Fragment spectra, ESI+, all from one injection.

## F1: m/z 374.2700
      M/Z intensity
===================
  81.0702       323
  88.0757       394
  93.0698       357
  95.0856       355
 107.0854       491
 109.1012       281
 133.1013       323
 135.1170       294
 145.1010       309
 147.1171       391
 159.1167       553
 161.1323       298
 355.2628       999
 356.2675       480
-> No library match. No confident formula. Small ions: 161.1323 C12H17+, 159.1167 C12H15+, 147.1171 C11H15+, 145.1010 C11H13+, 135.1170 C10H15+, 133.1013 C10H13+, 109.1012 C8H13+, 107.0854 C8H11+, 95.0856 C7H11+, 93.0698 C7H9+, 88.0757 C4H10NO+, 81.0702 C6H9+. Eluted at 4.0 min.

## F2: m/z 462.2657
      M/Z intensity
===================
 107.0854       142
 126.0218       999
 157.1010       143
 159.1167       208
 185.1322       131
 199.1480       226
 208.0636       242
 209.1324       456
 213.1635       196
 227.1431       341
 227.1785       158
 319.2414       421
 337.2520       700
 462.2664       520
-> Tentative composition C26H40NO4S+. Eluted at 4.1 min.
Peak assignments: 107.0854: C8H11+; 126.0218: C2H8NO3S+; 157.1010: C12H13+; 159.1167: C12H15+; 185.1322: C14H17+; 199.1480: C15H19+; 208.0636: C7H14NO4S+; 209.1324: C16H17+; 213.1635: C16H21+; 227.1431: C16H19O+; 227.1785: C17H23+; 319.2414: C24H31+ loss of C2H9NO4S; 337.2520: C24H33O+ loss of C2H7NO3S; 462.2664: C26H40NO4S+ precursor

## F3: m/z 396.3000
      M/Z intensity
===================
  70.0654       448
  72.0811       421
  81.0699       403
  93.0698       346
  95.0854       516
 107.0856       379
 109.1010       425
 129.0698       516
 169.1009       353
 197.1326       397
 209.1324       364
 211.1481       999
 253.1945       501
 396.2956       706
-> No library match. Formula candidates: C25H38N3O+ (91% of fragment height). Small ions: 169.1009 C13H13+, 129.0698 C10H9+, 109.1010 C8H13+, 107.0856 C8H11+, 95.0854 C7H11+, 93.0698 C7H9+, 81.0699 C6H9+, 72.0811 C4H10N+, 70.0654 C4H8N+. Commonly read as 70.0654 (proline immonium), though other structures fit. Eluted at 4.2 min.

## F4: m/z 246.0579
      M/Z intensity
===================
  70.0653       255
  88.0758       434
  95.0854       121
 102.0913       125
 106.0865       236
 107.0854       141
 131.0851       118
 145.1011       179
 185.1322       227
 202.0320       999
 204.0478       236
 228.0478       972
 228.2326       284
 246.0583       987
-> Tentative composition C13H12NO2S+. Eluted at 4.2 min.
Peak assignments: 131.0851: C10H11+ loss of C3HNO2S; 202.0320: C11H8NOS+ loss of C2H4O; 204.0478: C11H10NOS+ loss of C2H2O; 228.0478: C13H10NOS+ loss of H2O; 246.0583: C13H12NO2S+ precursor

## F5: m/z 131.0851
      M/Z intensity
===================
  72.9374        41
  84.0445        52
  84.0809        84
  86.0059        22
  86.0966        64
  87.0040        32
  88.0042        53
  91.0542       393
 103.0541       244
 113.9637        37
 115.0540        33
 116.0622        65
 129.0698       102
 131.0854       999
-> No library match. No confident formula. Neutral losses: C2H4 to 103.0541. Small ions: 129.0698 C10H9+, 115.0540 C9H7+, 103.0541 C8H7+, 91.0542 C7H7+. Commonly read as 91.0542 (benzyl or tropylium), though other structures fit. Eluted at 4.3 min.

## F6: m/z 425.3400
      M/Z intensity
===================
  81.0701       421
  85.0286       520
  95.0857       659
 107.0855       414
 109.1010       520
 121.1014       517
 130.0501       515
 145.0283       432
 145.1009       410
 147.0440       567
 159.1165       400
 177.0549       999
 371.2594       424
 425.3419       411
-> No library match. No confident formula. Small ions: 159.1165 C12H15+, 145.1009 C11H13+, 130.0501 C5H8NO3+, 121.1014 C9H13+, 109.1010 C8H13+, 107.0855 C8H11+, 95.0857 C7H11+, 85.0286 C4H5O2+, 81.0701 C6H9+. Eluted at 4.5 min.

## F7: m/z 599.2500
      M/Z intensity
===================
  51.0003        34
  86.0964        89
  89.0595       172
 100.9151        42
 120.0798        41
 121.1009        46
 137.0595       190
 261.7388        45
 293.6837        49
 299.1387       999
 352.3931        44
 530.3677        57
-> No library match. No confident formula. Small ions: 89.0595 C4H9O2+, 86.0964 C5H12N+. Commonly read as 89.0595 (polyethylene glycol unit), though other structures fit. Eluted at 4.5 min.

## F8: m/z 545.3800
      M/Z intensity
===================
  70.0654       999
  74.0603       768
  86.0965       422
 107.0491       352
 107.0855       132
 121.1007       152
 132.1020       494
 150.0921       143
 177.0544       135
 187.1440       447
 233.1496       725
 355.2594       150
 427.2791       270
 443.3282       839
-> Tentative composition C28H53N2O8+. This scan alone may not settle the call. Eluted at 4.5 min.
Peak assignments: 70.0654: C4H8N+; 74.0603: C3H8NO+; 86.0965: C5H12N+; 107.0491: C7H7O+; 107.0855: C8H11+; 121.1007: C9H13+; 132.1020: C6H14NO2+; 150.0921: C9H12NO+; 177.0544: C10H9O3+; 187.1440: C9H19N2O2+; 233.1496: C10H21N2O4+; 355.2594: C19H35N2O4+ loss of C9H18O4; 427.2791: C22H39N2O6+ loss of C6H14O2; 443.3282: C27H43N2O3+ loss of CH10O5

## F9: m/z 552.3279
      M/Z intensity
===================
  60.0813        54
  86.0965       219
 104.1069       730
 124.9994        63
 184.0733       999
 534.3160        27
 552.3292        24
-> A weak lead: LPC 18:2;O2, C26H50NO9P, [M+H]+. Eluted at 4.5 min.
Peak assignments: 60.0813: C3H10N+; 86.0965: C5H12N+; 104.1069: C5H14NO+; 124.9994: C2H6O4P+; 184.0733: C5H15NO4P+; 552.3292: C26H51NO9P+ precursor

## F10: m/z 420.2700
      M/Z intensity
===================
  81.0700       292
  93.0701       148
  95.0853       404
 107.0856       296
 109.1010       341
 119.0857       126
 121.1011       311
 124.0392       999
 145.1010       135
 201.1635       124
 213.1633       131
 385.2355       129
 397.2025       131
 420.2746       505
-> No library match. No confident formula. Small ions: 145.1010 C11H13+, 124.0392 C6H6NO2+, 121.1011 C9H13+, 119.0857 C9H11+, 109.1010 C8H13+, 107.0856 C8H11+, 95.0853 C7H11+, 93.0701 C7H9+, 81.0700 C6H9+. Eluted at 4.6 min.

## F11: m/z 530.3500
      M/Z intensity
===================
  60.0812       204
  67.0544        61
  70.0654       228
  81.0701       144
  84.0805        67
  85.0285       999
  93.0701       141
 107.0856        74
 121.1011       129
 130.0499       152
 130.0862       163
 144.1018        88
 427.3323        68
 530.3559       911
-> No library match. Formula candidates: C28H52NO6S+ (83% of fragment height). If right, neutral C28H51NO6S, [M+H]+. Assuming C28H52NO6S+: assigned ions: 144.1018 C7H14NO2+, 130.0862 C6H12NO2+, 130.0499 C5H8NO3+, 121.1011 C9H13+, 107.0856 C8H11+, 93.0701 C7H9+, 85.0285 C4H5O2+, 84.0805 C5H10N+, 81.0701 C6H9+, 70.0654 C4H8N+, 67.0544 C5H7+, 60.0812 C3H10N+. Eluted at 4.7 min.

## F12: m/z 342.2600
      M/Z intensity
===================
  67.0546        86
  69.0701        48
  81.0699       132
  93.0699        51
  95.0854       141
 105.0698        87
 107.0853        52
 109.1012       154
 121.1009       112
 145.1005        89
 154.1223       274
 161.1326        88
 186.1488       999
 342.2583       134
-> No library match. No confident formula. Small ions: 121.1009 C9H13+, 109.1012 C8H13+, 107.0853 C8H11+, 105.0698 C8H9+, 95.0854 C7H11+, 93.0699 C7H9+, 81.0699 C6H9+, 67.0546 C5H7+. Eluted at 4.8 min.

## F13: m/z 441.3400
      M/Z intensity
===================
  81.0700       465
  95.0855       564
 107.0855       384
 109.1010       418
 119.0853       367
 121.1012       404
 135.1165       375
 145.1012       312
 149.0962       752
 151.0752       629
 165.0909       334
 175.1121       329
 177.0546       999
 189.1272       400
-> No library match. No confident formula. Small ions: 149.0962 C10H13O+, 145.1012 C11H13+, 135.1165 C10H15+, 121.1012 C9H13+, 119.0853 C9H11+, 109.1010 C8H13+, 107.0855 C8H11+, 95.0855 C7H11+, 81.0700 C6H9+. Eluted at 4.8 min.

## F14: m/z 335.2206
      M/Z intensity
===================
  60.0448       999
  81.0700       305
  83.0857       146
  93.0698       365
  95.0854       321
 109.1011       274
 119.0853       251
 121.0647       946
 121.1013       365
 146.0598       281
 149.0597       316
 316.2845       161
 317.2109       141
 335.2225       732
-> The ion is C20H31O4+. Eluted at 4.8 min.
Peak assignments: 81.0700: C6H9+; 83.0857: C6H11+; 93.0698: C7H9+; 95.0854: C7H11+; 109.1011: C8H13+; 119.0853: C9H11+; 121.0647: C8H9O+; 121.1013: C9H13+; 149.0597: C9H9O2+ loss of C11H22O2; 317.2109: C20H29O3+ loss of H2O; 335.2225: C20H31O4+ precursor

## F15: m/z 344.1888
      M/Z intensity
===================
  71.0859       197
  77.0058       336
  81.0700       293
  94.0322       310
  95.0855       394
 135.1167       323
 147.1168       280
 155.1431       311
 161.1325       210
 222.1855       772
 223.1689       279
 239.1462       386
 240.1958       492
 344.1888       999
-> Likely formula C17H29NO4S ([M+H]+, ion C17H30NO4S+). Eluted at 4.8 min.
Peak assignments: 71.0859: C5H11+; 77.0058: C2H5OS+; 81.0700: C6H9+; 94.0322: C2H8NOS+; 95.0855: C7H11+; 135.1167: C10H15+; 147.1168: C11H15+ loss of C6H15NO4S; 155.1431: C10H19O+ loss of C7H11NO3S; 161.1325: C12H17+ loss of C5H13NO4S; 222.1855: C14H24NO+ loss of C3H6O3S; 223.1689: C14H23O2+ loss of C3H7NO2S; 239.1462: C14H23OS+ loss of C3H7NO3; 240.1958: C14H26NO2+ loss of C3H4O2S; 344.1888: C17H30NO4S+ precursor

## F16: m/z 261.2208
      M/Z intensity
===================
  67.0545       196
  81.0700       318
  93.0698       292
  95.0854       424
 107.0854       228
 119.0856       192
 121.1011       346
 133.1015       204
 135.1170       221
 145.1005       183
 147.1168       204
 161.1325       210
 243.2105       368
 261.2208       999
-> A weak lead: FA 18:3, C18H30O2, [M+H-H2O]+. Eluted at 5.1 min.
Peak assignments: 67.0545: C5H7+ loss of C13H22O; 81.0700: C6H9+ loss of C12H20O; 93.0698: C7H9+ loss of C11H20O; 95.0854: C7H11+ loss of C11H18O; 107.0854: C8H11+ loss of C10H18O; 119.0856: C9H11+ loss of C9H18O; 121.1011: C9H13+ loss of C9H16O; 133.1015: C10H13+ loss of C8H16O; 135.1170: C10H15+ loss of C8H14O; 145.1005: C11H13+ loss of C7H16O; 147.1168: C11H15+ loss of C7H14O; 161.1325: C12H17+ loss of C6H12O; 243.2105: C18H27+ loss of H2O; 261.2208: C18H29O+ precursor

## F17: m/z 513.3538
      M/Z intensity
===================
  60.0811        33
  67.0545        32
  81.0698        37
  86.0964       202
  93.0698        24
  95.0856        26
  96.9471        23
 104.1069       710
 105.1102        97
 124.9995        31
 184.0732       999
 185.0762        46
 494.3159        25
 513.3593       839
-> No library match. No confident formula. Small ions: 104.1069 C5H14NO+, 86.0964 C5H12N+. Commonly read as 104.1069 (choline), though other structures fit. Eluted at 5.1 min.

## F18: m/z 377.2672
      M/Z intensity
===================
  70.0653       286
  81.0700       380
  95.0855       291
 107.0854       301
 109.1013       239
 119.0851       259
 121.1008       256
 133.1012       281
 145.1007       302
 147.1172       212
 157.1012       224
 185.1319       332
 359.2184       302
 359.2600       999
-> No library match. No confident formula. Small ions: 157.1012 C12H13+, 147.1172 C11H15+, 145.1007 C11H13+, 133.1012 C10H13+, 121.1008 C9H13+, 119.0851 C9H11+, 109.1013 C8H13+, 107.0854 C8H11+, 95.0855 C7H11+, 81.0700 C6H9+, 70.0653 C4H8N+. Commonly read as 70.0653 (proline immonium), though other structures fit. Eluted at 5.1 min.

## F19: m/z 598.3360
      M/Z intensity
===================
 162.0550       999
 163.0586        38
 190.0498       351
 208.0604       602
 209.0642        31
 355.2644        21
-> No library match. Formula candidates: C34H48NO8+ (91% of fragment height). Assuming C34H48NO8+: assigned ions: 208.0604 C10H10NO4+, 190.0498 C10H8NO3+, 162.0550 C9H8NO2+. Eluted at 5.2 min.

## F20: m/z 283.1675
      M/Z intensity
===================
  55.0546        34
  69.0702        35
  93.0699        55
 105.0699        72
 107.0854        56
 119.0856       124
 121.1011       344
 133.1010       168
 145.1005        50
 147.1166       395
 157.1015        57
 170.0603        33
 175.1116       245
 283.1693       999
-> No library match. No confident formula. Small ions: 157.1015 C12H13+, 147.1166 C11H15+, 145.1005 C11H13+, 133.1010 C10H13+, 121.1011 C9H13+, 119.0856 C9H11+, 107.0854 C8H11+, 105.0699 C8H9+, 93.0699 C7H9+, 69.0702 C5H9+, 55.0546 C4H7+. Eluted at 5.4 min.

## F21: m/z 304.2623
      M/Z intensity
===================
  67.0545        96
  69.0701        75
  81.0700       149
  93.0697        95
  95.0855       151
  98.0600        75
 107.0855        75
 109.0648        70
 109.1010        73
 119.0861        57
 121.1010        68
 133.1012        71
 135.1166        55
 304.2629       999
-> Tentative composition C20H34NO+. Eluted at 5.5 min.
Peak assignments: 67.0545: C5H7+; 69.0701: C5H9+; 81.0700: C6H9+; 93.0697: C7H9+; 95.0855: C7H11+; 98.0600: C5H8NO+; 107.0855: C8H11+ loss of C12H23NO; 109.0648: C7H9O+ loss of C13H25N; 109.1010: C8H13+ loss of C12H21NO; 119.0861: C9H11+ loss of C11H23NO; 121.1010: C9H13+ loss of C11H21NO; 133.1012: C10H13+ loss of C10H21NO; 135.1166: C10H15+ loss of C10H19NO; 304.2629: C20H34NO+ precursor

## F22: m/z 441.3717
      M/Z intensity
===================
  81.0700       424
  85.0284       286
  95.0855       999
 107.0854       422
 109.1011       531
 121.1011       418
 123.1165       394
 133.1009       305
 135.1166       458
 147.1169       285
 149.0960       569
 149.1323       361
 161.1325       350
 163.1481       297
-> Likely formula C30H48O2 ([M+H]+, ion C30H49O2+). Eluted at 5.5 min.
Chance of each structure for C30H48O2 [M+H]+: allobetulone, CC1(C)CCC23CCC4(C)C(CCC5C6(C)CCC(=O)C(C)(C)C6CCC54C)C2C1OC3 (8%); Canophyllal, CC1C(=O)CCC2C1(C)CCC1C2(C)CCC2(C)C3CC(C)(C)CCC3(C=O)CCC12C (6%); not listed (86%)
Peak assignments: 81.0700: C6H9+; 85.0284: C4H5O2+; 95.0855: C7H11+; 107.0854: C8H11+; 109.1011: C8H13+; 121.1011: C9H13+; 123.1165: C9H15+; 133.1009: C10H13+; 135.1166: C10H15+; 147.1169: C11H15+; 149.0960: C10H13O+; 149.1323: C11H17+; 161.1325: C12H17+; 163.1481: C12H19+

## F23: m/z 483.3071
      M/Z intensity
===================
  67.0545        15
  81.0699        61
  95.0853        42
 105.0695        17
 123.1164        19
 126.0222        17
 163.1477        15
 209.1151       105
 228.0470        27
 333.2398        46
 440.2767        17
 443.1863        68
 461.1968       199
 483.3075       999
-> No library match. No confident formula. Small ions: 163.1477 C12H19+, 123.1164 C9H15+, 105.0695 C8H9+, 95.0853 C7H11+, 81.0699 C6H9+, 67.0545 C5H7+. Eluted at 5.5 min.

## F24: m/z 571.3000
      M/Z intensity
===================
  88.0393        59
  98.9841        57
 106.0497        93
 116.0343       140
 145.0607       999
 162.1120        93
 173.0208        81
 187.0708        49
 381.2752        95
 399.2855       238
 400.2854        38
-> Tentative composition C24H48N2O11P+. Likely class: Carboxylic acids and derivatives. Eluted at 5.5 min.
Peak assignments: 88.0393: C3H6NO2+; 98.9841: H4O4P+; 106.0497: C3H8NO3+; 116.0343: C4H6NO3+; 145.0607: C5H9N2O3+; 162.1120: C7H16NO3+; 173.0208: C3H10O6P+; 187.0708: C7H11N2O4+

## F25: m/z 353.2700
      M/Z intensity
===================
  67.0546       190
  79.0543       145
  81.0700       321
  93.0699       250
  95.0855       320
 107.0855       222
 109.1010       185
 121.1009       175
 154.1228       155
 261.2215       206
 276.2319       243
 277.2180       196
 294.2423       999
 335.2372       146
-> Tentative composition C21H37O4+. Eluted at 5.6 min.
Peak assignments: 67.0546: C5H7+; 79.0543: C6H7+; 81.0700: C6H9+; 93.0699: C7H9+; 95.0855: C7H11+; 107.0855: C8H11+; 109.1010: C8H13+; 121.1009: C9H13+; 261.2215: C18H29O+ loss of C3H8O3

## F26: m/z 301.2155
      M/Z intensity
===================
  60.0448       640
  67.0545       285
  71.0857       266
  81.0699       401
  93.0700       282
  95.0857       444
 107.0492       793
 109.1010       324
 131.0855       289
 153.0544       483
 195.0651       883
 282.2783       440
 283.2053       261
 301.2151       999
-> The ion is C20H29O2+. Eluted at 5.6 min.
Peak assignments: 67.0545: C5H7+; 71.0857: C5H11+; 81.0699: C6H9+; 93.0700: C7H9+; 95.0857: C7H11+; 107.0492: C7H7O+ loss of C13H22O; 109.1010: C8H13+ loss of C12H16O2; 131.0855: C10H11+ loss of C10H18O2; 283.2053: C20H27O+ loss of H2O; 301.2151: C20H29O2+ precursor

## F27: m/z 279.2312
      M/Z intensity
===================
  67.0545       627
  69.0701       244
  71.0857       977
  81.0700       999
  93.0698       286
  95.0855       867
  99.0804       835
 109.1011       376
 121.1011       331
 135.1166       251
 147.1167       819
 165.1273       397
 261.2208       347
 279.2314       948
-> The ion is C18H31O2+. Eluted at 5.7 min.
Peak assignments: 67.0545: C5H7+; 69.0701: C5H9+; 71.0857: C5H11+; 81.0700: C6H9+ loss of C12H22O2; 93.0698: C7H9+ loss of C11H22O2; 95.0855: C7H11+ loss of C11H20O2; 99.0804: C6H11O+ loss of C12H20O; 109.1011: C8H13+ loss of C10H18O2; 121.1011: C9H13+ loss of C9H18O2; 135.1166: C10H15+ loss of C8H16O2; 147.1167: C11H15+ loss of C7H16O2; 165.1273: C11H17O+ loss of C7H14O; 261.2208: C18H29O+ loss of H2O; 279.2314: C18H31O2+ precursor

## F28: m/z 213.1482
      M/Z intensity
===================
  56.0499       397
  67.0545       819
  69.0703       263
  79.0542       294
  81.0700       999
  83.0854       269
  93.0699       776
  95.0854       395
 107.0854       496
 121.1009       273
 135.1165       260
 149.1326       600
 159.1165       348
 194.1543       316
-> Tentatively Dodecanedioic acid, O=C(O)CCCCCCCCCCC(=O)O or a related isomer (C12H22O4, [M+H-H2O]+). Eluted at 5.7 min.
Chance of each structure for C12H22O4 [M+H-H2O]+: Dodecanedioic acid, O=C(O)CCCCCCCCCCC(=O)O (69%); not listed (31%)
Peak assignments: 67.0545: C5H7+ loss of C7H14O3; 69.0703: C5H9+ loss of C7H12O3; 79.0542: C6H7+ loss of C6H14O3; 81.0700: C6H9+ loss of C6H12O3; 83.0854: C6H11+ loss of C6H10O3; 93.0699: C7H9+ loss of C5H12O3; 95.0854: C7H11+ loss of C5H10O3; 107.0854: C8H11+ loss of C4H10O3; 121.1009: C9H13+ loss of C3H8O3; 135.1165: C10H15+ loss of C2H6O3; 149.1326: C11H17+ loss of CH2O2 + H2O; 159.1165: C12H15+ loss of 3 H2O

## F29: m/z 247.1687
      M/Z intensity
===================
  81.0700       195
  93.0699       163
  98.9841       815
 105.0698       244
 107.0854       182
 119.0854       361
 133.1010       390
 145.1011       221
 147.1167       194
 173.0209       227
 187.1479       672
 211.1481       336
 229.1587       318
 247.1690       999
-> The ion is C16H23O2+. May be an in-source fragment. Eluted at 5.7 min.
Peak assignments: 81.0700: C6H9+ loss of C10H14O2; 93.0699: C7H9+ loss of C9H14O2; 105.0698: C8H9+ loss of C8H14O2; 107.0854: C8H11+ loss of C8H12O2; 119.0854: C9H11+ loss of C7H12O2; 133.1010: C10H13+ loss of C6H10O2; 145.1011: C11H13+ loss of C5H10O2; 147.1167: C11H15+ loss of C5H8O2; 187.1479: C14H19+ loss of C2H4O2; 211.1481: C16H19+ loss of 2 H2O; 229.1587: C16H21O+ loss of H2O; 247.1690: C16H23O2+ precursor

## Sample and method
Species: Homo sapiens
MS platform: Q Exactive
Preparation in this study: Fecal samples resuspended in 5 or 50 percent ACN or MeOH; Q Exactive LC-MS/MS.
Extract: 50% acetonitrile
Material: feces
Title: Fecal characterization test dataset
